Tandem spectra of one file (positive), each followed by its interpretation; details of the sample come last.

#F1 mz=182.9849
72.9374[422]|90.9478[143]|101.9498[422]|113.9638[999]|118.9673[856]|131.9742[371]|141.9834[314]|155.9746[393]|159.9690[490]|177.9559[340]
Likely inorganic or metal-containing ion. Estimated probability 0.80. It comes off at 5.6 min.

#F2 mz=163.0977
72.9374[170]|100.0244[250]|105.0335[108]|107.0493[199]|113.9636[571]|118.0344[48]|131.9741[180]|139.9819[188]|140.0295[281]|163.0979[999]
Best ion formula, uncertain: C8H11N4+. This spectrum alone may not be enough to confirm it. Much of the strong signal is not assigned to this ion. It comes off at 5.6 min.

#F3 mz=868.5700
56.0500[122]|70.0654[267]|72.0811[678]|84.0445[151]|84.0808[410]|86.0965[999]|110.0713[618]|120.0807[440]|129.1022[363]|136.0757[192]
Fragments with one fitting formula: 136.0757 C8H10NO+, 129.1022 C6H13N2O+, 120.0807 C8H10N+, 110.0713 C5H8N3+, 86.0965 C5H12N+, 84.0808 C5H10N+, 84.0445 C4H6NO+, 72.0811 C4H10N+, 70.0654 C4H8N+, 56.0500 C3H6N+. It comes off at 5.6 min.

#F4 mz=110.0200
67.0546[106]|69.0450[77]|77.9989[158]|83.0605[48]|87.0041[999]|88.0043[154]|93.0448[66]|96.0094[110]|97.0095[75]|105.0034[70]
Likely magnesium adduct ion: MgC2H4N3O+. A better scan would help confirm this. Estimated probability 0.89. It comes off at 5.6 min.

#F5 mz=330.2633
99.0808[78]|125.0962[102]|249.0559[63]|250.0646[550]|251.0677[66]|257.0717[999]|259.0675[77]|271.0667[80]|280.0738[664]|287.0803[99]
Best ion formula, uncertain: C18H36NO4+. A better scan would help confirm this. Much of the strong signal is not assigned to this ion. It comes off at 5.6 min.

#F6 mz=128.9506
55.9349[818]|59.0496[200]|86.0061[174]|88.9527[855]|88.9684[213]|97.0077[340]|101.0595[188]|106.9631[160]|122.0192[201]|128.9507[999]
Likely inorganic or metal-containing ion. Estimated probability 0.80. It comes off at 5.6 min.

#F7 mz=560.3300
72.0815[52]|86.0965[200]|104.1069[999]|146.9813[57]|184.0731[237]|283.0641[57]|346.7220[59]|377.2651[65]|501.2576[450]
Likely the lipid LPC 18:1;O (C26H52NO8P, [M+Na]+). Another ion of the same compound would help confirm this. Estimated probability 0.71. It comes off at 5.6 min.
Peak assignments: 501.2576 C23H43NaO8P+ (C3H9N lost); 377.2651 C21H38NaO4+; 146.9813 C2H5NaO4P+; 104.1069 C5H14NO+; 86.0965 C5H12N+; 72.0815 C4H10N+

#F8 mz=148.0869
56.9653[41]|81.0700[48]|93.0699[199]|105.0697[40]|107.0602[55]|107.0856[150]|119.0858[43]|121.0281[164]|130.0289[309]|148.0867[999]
Best ion formula, uncertain: C8H10N3+. It comes off at 5.6 min.

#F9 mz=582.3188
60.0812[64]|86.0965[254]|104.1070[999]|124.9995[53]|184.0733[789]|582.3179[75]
Best ion formula, uncertain: C30H49NO8P+. Likely class: Glycerophospholipids. Estimated probability 0.76. It comes off at 5.7 min.
Peak assignments: 582.3179 C30H49NO8P+ (precursor); 184.0733 C5H15NO4P+; 124.9995 C2H6O4P+; 104.1070 C5H14NO+; 86.0965 C5H12N+; 60.0812 C3H10N+

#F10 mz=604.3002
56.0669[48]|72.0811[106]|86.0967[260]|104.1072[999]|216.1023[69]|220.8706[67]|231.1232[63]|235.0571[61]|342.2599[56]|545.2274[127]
Best ion formula, uncertain: C30H48NNaO8P+. Another ion of the same compound would help confirm this. Estimated probability 0.75. It comes off at 5.7 min.
Peak assignments: 545.2274 C27H39NaO8P+ (C3H9N lost); 231.1232 C11H19O5+; 216.1023 C13H14NO2+; 104.1072 C5H14NO+; 86.0967 C5H12N+; 72.0811 C4H10N+

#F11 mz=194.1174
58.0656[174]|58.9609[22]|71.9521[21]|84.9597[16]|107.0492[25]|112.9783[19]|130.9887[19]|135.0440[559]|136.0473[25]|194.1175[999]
[M]+ of C11H16NO2; best candidate, uncertain: (4-carboxyphenyl)methyl-trimethylazanium, C[N+](C)(C)Cc1ccc(C(=O)O)cc1. Estimated probability 0.57. It comes off at 5.7 min.
Peak assignments: 194.1175 C11H16NO2+ (precursor); 135.0440 C8H7O2+ (C3H9N lost); 107.0492 C7H7O+ (C4H9NO lost); 58.0656 C3H8N+
Ranked candidates for C11H16NO2 [M]+: (4-carboxyphenyl)methyl-trimethylazanium, C[N+](C)(C)Cc1ccc(C(=O)O)cc1: 0.57; (3-carboxyphenyl)methyl-trimethylazanium, C[N+](C)(C)Cc1cccc(C(=O)O)c1: 0.06; other: 0.37

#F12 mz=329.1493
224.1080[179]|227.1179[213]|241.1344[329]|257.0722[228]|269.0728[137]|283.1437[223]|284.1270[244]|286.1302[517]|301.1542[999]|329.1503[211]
C18H21N2O4+; most likely C18H20N2O4 as [M+H]+. No structure assigned. Estimated probability 0.81. It comes off at 5.7 min.
Peak assignments: 329.1503 C18H21N2O4+ (precursor); 301.1542 C17H21N2O3+ (CO lost); 286.1302 C16H18N2O3+•; 283.1437 C17H19N2O2+ (CH2O2 lost); 241.1344 C15H17N2O+ (C3H4O3 lost); 227.1179 C14H15N2O+
Ranked candidates for C18H20N2O4 [M+H]+: C=CC1=C(C)C(=Cc2[nH]c(C=O)c(CCC(=O)OC)c2C)NC1=O: 0.07; C=CC1=C(C)C(=O)NC1=Cc1[nH]c(C=O)c(CCC(=O)OC)c1C: 0.06; CCC1=C(C)C(=O)n2c1cc1c(C)c(CCC(=O)O)c(C)n1c2=O: 0.04; CCC1=C(C)C(=O)n2c1cc1c(C)c(CC(=O)OC)c(C)n1c2=O: 0.03; CCC1=C2CCc3c([nH]c(C=O)c3CCC(=O)OC)C=C2NC1=O: 0.03; other: 0.77

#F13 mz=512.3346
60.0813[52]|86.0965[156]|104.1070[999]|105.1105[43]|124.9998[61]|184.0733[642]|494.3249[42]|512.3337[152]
Tentatively the lipid LPC 16:0;O (C24H50NO8P, [M+H]+). Estimated probability 0.99. It comes off at 5.7 min.
Peak assignments: 512.3337 C24H51NO8P+ (precursor); 494.3249 C24H49NO7P+ (H2O lost); 184.0733 C5H15NO4P+; 124.9998 C2H6O4P+; 104.1070 C5H14NO+; 86.0965 C5H12N+; 60.0813 C3H10N+

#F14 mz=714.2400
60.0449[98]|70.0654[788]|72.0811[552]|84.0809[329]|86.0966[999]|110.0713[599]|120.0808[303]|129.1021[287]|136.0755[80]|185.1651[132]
Fragments with one fitting formula: 136.0755 C8H10NO+, 129.1021 C6H13N2O+, 120.0808 C8H10N+, 110.0713 C5H8N3+, 86.0966 C5H12N+, 84.0809 C5H10N+, 72.0811 C4H10N+, 70.0654 C4H8N+, 60.0449 C2H6NO+. Formula candidates: C36H36N5O11+ 0.10. It comes off at 5.7 min.

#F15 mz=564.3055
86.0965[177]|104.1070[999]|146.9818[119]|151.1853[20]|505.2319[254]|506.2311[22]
Tentatively the lipid LPC 20:5 (C28H48NO7P, [M+Na]+). Estimated probability 0.50. It comes off at 5.8 min.
Peak assignments: 505.2319 C25H39NaO7P+ (C3H9N lost); 146.9818 C2H5NaO4P+; 104.1070 C5H14NO+; 86.0965 C5H12N+

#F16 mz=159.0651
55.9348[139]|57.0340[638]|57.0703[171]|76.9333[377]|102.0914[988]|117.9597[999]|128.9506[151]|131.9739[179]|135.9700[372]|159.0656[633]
Best ion formula, uncertain: C7H11O4+. A better scan would help confirm this. It comes off at 5.8 min.

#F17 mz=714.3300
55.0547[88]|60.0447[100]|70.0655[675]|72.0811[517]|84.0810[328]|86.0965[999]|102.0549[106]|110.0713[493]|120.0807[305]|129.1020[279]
Fragments with one fitting formula: 129.1020 C6H13N2O+, 120.0807 C8H10N+, 110.0713 C5H8N3+, 102.0549 C4H8NO2+, 86.0965 C5H12N+, 84.0810 C5H10N+, 72.0811 C4H10N+, 70.0655 C4H8N+, 60.0447 C2H6NO+, 55.0547 C4H7+. It comes off at 5.8 min.

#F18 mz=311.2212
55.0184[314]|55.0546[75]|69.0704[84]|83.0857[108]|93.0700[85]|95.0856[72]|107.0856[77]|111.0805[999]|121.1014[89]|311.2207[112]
Ion formula C18H31O4+; adduct and structure open. A better scan would help confirm this. Estimated probability 0.92. It comes off at 5.8 min.
Peak assignments: 311.2207 C18H31O4+ (precursor); 121.1014 C9H13+; 111.0805 C7H11O+; 107.0856 C8H11+; 95.0856 C7H11+; 93.0700 C7H9+; 83.0857 C6H11+; 69.0704 C5H9+; 55.0546 C4H7+; 55.0184 C3H3O+

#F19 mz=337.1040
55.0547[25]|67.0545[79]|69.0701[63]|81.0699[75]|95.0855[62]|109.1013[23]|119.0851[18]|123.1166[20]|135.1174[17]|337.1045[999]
C18H18NaO5+; most likely C18H18O5 as [M+Na]+. No structure assigned. Estimated probability 0.73. It comes off at 5.8 min.
Peak assignments: 337.1045 C18H18NaO5+ (precursor); 135.1174 C10H15+; 119.0851 C9H11+; 109.1013 C8H13+; 95.0855 C7H11+; 81.0699 C6H9+; 69.0701 C5H9+; 67.0545 C5H7+; 55.0547 C4H7+

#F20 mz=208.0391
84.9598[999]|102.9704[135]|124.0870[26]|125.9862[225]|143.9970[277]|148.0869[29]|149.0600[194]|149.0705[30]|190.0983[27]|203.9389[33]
Likely inorganic or metal-containing ion. Estimated probability 0.80. It comes off at 5.8 min.

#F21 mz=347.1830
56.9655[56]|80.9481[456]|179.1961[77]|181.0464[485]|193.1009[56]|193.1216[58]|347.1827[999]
C18H28NaO5+; most likely C18H28O5 as [M+Na]+. No structure assigned. Another ion of the same compound would help confirm this. Estimated probability 0.72. It comes off at 5.8 min.
Peak assignments: 347.1827 C18H28NaO5+ (precursor); 193.1216 C12H17O2+; 193.1009 C15H13+; 181.0464 C7H10NaO4+

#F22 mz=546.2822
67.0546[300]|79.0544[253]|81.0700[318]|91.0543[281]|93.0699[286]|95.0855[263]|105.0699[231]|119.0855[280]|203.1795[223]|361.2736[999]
Tentatively the lipid LPS 20:4 (C26H44NO9P, [M+H]+). Estimated probability 0.54. It comes off at 5.8 min.
Peak assignments: 361.2736 C23H37O3+; 203.1795 C15H23+; 119.0855 C9H11+; 105.0699 C8H9+; 95.0855 C7H11+; 93.0699 C7H9+; 91.0543 C7H7+; 81.0700 C6H9+; 79.0544 C6H7+; 67.0546 C5H7+

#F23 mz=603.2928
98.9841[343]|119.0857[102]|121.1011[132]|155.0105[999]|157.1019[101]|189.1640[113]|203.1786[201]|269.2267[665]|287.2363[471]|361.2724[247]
Best ion formula, uncertain: C29H48O11P+. Estimated probability 0.69. It comes off at 5.8 min.
Peak assignments: 287.2363 C20H31O+; 269.2267 C20H29+; 203.1786 C15H23+; 189.1640 C14H21+; 157.1019 C12H13+; 155.0105 C3H8O5P+; 121.1011 C9H13+; 119.0857 C9H11+; 98.9841 H4O4P+

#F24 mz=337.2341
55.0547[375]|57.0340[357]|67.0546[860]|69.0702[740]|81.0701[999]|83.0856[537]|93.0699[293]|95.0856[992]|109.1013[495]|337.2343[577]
Best ion formula, uncertain: C18H34NaO4+. Estimated probability 0.53. It comes off at 5.9 min.
Peak assignments: 337.2343 C18H34NaO4+ (precursor); 109.1013 C8H13+; 95.0856 C7H11+; 93.0699 C7H9+; 83.0856 C6H11+; 81.0701 C6H9+; 69.0702 C5H9+; 67.0546 C5H7+; 57.0340 C3H5O+; 55.0547 C4H7+

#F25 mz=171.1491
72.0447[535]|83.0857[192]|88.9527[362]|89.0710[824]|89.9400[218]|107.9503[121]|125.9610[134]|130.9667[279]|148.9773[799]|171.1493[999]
Ion formula C9H19N2O+; adduct and structure open. It comes off at 5.9 min.

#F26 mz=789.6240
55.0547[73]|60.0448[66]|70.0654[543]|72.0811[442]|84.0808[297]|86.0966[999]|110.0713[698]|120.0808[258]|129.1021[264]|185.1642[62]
Fragments with one fitting formula: 129.1021 C6H13N2O+, 120.0808 C8H10N+, 110.0713 C5H8N3+, 86.0966 C5H12N+, 84.0808 C5H10N+, 72.0811 C4H10N+, 70.0654 C4H8N+, 60.0448 C2H6NO+, 55.0547 C4H7+. It comes off at 5.9 min.

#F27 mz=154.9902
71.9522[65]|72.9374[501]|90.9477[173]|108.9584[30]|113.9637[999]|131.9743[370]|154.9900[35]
Likely inorganic or metal-containing ion. Estimated probability 0.80. It comes off at 5.9 min.

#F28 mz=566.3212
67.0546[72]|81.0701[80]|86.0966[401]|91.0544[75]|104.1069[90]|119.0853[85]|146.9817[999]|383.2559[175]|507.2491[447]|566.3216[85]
C28H50NNaO7P+; most likely C28H50NO7P as [M+Na]+. No structure assigned. Likely class: Glycerophospholipids. Estimated probability 0.98. It comes off at 6.0 min.
Peak assignments: 566.3216 C28H50NNaO7P+ (precursor); 507.2491 C25H41NaO7P+ (C3H9N lost); 146.9817 C2H5NaO4P+; 119.0853 C9H11+; 104.1069 C5H14NO+; 91.0544 C7H7+; 86.0966 C5H12N+; 81.0701 C6H9+; 67.0546 C5H7+

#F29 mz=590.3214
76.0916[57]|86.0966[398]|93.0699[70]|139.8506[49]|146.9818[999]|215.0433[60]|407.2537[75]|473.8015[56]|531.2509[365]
Tentatively the lipid LPC 22:6 (C30H50NO7P, [M+Na]+). Estimated probability 0.59. It comes off at 6.0 min.
Peak assignments: 407.2537 C18H41NaO6P+; 146.9818 C2H5NaO4P+; 93.0699 C7H9+; 86.0966 C5H12N+

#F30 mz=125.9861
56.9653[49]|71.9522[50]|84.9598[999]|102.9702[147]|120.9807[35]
Likely calcium adduct ion: CaC3H4NO2+. Estimated probability 0.65. It comes off at 6.0 min.

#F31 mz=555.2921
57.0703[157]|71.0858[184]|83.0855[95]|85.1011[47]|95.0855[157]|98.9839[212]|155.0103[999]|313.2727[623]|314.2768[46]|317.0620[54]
Likely the lipid LPI 16:0 (C25H49O12P, [M+H-H2O]+). Estimated probability 0.83. It comes off at 6.0 min.
Peak assignments: 313.2727 C19H37O3+; 155.0103 C3H8O5P+; 98.9839 H4O4P+; 95.0855 C7H11+; 85.1011 C6H13+; 83.0855 C6H11+; 71.0858 C5H11+; 57.0703 C4H9+

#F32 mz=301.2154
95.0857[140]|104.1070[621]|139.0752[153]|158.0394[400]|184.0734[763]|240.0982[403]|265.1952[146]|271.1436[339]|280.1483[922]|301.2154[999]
Mass differences fit 2 H2O to 265.1952. Fragments with one fitting formula: 95.0857 C7H11+. It comes off at 6.0 min.

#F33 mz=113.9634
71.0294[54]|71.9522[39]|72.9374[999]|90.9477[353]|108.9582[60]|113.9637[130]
Likely iron adduct ion: FeC2H4NO+. Estimated probability 0.97. It comes off at 6.0 min.

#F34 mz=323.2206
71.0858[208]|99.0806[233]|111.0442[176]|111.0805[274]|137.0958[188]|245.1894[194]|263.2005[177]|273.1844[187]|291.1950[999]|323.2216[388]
C19H31O4+; most likely C19H30O4 as [M+H]+. No structure assigned. Likely class: Fatty Acyls. Estimated probability 0.81. It comes off at 6.0 min.
Peak assignments: 323.2216 C19H31O4+ (precursor); 291.1950 C18H27O3+ (CH4O lost); 273.1844 C18H25O2+ (CH6O2 lost); 263.2005 C17H27O2+ (C2H4O2 lost); 245.1894 C17H25O+ (C2H6O3 lost); 137.0958 C9H13O+; 111.0805 C7H11O+; 111.0442 C6H7O2+; 99.0806 C6H11O+; 71.0858 C5H11+

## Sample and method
Source: Mus musculus
Mass spectrometer: Q Exactive
Preparation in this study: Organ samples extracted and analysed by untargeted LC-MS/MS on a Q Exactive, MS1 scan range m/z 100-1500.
Sample: sex: female
Title: ABX 3D Mouse Plates 22-28
Accession: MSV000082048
